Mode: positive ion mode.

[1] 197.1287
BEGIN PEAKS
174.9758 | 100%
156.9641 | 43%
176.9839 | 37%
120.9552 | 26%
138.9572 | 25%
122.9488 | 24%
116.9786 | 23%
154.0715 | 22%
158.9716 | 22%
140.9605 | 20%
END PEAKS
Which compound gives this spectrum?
Ion formula probably C10H17N2O2+. Much of the strong signal is not assigned to this ion. RT = 0.6 min

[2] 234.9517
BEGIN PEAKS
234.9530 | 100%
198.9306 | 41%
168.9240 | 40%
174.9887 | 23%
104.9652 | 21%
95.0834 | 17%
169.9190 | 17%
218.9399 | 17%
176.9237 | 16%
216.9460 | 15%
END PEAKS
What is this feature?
Likely inorganic or metal-containing ion. RT = 0.7 min

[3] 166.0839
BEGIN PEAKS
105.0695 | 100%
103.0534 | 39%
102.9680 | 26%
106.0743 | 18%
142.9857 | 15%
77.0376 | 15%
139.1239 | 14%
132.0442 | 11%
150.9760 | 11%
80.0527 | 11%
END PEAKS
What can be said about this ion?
Fragments with one fitting formula: 105.0695 C8H9+, 103.0534 C8H7+. RT = 1.1 min

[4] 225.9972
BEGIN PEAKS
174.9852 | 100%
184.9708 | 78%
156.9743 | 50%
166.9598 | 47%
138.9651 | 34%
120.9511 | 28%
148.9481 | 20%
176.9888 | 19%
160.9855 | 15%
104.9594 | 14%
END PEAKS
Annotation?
Likely inorganic or metal-containing ion. RT = 1.2 min

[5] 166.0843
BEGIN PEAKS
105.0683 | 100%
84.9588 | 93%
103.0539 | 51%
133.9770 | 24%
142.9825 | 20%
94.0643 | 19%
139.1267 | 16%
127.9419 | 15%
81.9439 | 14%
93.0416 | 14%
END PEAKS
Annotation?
Fragments with one fitting formula: 103.0539 C8H7+, 94.0643 C6H8N+. RT = 1.6 min

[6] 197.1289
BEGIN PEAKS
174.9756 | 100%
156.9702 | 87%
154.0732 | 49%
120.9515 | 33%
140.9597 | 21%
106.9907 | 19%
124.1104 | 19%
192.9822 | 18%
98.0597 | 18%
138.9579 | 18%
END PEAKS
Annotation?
Unknown. RT = 2.2 min

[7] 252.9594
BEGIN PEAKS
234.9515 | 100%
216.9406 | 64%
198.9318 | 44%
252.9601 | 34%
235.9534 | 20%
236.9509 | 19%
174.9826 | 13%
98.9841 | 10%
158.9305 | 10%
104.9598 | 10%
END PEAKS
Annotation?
Likely inorganic or metal-containing ion. RT = 2.5 min

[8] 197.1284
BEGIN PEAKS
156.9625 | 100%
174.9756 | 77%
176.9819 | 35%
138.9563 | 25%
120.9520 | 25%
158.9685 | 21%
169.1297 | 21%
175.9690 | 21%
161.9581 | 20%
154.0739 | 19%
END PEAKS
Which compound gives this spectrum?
Ion formula probably C10H17N2O2+. Much of the strong signal is not assigned to this ion. RT = 2.8 min

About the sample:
Mass spectrometer: maXis
Study design: Bacterial isolates from the International Space Station were extracted with 50% methanol and profiled by C18 LC-MS/MS in positive mode. The study pairs metabolomic data with metagenomes of each isolate. Runs include isolate samples, solvent and resuspension buffer blanks.
Method: C18 reversed phase, positive mode, maXis Impact
Run type: blank
Project: Metabolome vs Metagenome Project
Tags: Bacteria, ISS
